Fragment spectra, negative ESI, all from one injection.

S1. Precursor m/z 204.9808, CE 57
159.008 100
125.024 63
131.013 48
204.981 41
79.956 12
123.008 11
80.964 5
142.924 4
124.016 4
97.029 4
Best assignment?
C6H5O6S-; most likely C6H6O6S as [M-H]-. No structure assigned. Much of the strong signal is not assigned to this ion. The spectrum may be mixed. RT 54 s.

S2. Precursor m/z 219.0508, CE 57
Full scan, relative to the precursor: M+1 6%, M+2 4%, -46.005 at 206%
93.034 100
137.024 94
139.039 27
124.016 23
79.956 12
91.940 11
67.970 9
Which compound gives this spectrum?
Best ion formula, uncertain: C8H11O7-. Another ion of the same compound would help confirm this. RT 55 s.
Peak assignments: 93.034: C6H5O-; 137.024: C7H5O3- (loss of CH6O4); 139.039: C7H7O3- (loss of CH4O4)

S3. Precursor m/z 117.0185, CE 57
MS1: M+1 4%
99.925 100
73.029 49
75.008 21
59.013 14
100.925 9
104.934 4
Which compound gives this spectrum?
The ion is C4H5O4-. RT 55 s.

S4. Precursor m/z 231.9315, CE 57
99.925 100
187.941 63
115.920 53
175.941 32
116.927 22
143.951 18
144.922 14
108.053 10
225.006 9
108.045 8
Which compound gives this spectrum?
Reads as inorganic or metal-containing ion. RT 55 s.

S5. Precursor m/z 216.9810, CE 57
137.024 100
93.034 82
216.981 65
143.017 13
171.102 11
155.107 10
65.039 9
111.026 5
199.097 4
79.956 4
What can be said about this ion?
Best ion formula, uncertain: C7H5O6S-. The spectrum may be mixed. RT 56 s.
Structure candidates for C7H6O6S [M-H]-, most likely first: 4-Hydroxybenzoic acid sulfate, O=C(O)c1ccc(OS(=O)(=O)O)cc1 (0.11); 3-Hydroxybenzoic acid sulfate, O=C(O)c1cccc(OS(=O)(=O)O)c1 (0.10); none of these (0.79)
Peak assignments: 65.039: C5H5-; 93.034: C6H5O-; 137.024: C7H5O3- (loss of SO3); 216.981: C7H5O6S- (precursor)

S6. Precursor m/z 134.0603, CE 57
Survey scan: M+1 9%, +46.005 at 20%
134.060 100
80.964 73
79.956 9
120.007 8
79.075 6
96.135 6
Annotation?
Best ion formula, uncertain: C8H8NO-. RT 56 s.

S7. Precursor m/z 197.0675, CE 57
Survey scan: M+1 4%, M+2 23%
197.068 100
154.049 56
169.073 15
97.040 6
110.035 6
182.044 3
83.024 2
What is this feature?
The ion is C7H9N4O3-. RT 58 s.

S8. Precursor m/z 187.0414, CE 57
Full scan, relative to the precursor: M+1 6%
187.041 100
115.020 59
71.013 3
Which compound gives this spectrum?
Formula candidates: C8H11O3S- (score 0.24, explains 85%). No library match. RT 59 s.

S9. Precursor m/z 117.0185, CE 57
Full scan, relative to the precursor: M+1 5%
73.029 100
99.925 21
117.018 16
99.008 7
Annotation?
[M-H]- of C4H6O4, probably Succinic acid, O=C(O)CCC(=O)O. RT 59 s.
Structure candidates for C4H6O4 [M-H]-, most likely first: Succinic acid, O=C(O)CCC(=O)O (0.75); none of these (0.25)
Peak assignments: 73.029: C3H5O2- (loss of CO2); 99.008: C4H3O3- (loss of H2O); 117.018: C4H5O4- (precursor)

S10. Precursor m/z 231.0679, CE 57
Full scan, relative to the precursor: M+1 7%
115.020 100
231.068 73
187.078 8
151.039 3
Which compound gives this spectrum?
Formula candidates: C10H15O4S- (score 0.36, explains 81%). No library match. RT 62 s.

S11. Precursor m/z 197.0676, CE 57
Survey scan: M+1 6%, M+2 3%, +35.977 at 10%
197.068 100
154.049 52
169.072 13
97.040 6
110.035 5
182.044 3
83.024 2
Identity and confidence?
The ion is C7H9N4O3-. RT 62 s.

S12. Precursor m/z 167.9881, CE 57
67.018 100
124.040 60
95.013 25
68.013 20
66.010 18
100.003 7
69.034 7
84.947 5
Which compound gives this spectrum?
No confident formula. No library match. The spectrum may be mixed. RT 63 s.

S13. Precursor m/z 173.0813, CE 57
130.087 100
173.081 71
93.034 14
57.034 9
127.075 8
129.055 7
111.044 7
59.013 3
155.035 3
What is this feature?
Best ion formula, uncertain: C8H13O4-. Much of the strong signal is not assigned to this ion. The spectrum may be mixed. RT 64 s.

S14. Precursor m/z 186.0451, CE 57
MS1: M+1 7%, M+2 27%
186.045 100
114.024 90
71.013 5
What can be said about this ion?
No confident formula. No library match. RT 64 s.

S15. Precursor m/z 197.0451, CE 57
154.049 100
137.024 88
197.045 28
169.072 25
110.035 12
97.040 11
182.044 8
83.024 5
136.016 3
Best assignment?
The ion is C9H9O5-. The spectrum may be mixed. RT 65 s.

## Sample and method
Acquired on: Thermo Q Exactive HF hybrid Orbitrap
Run details: material: bacterial growth medium; run type: medium control; medium: Brain Heart Infusion; chromatography: HILIC; ACQUITY UPLC BEH Amide (150 x 2.1mm,1.7um)
Title: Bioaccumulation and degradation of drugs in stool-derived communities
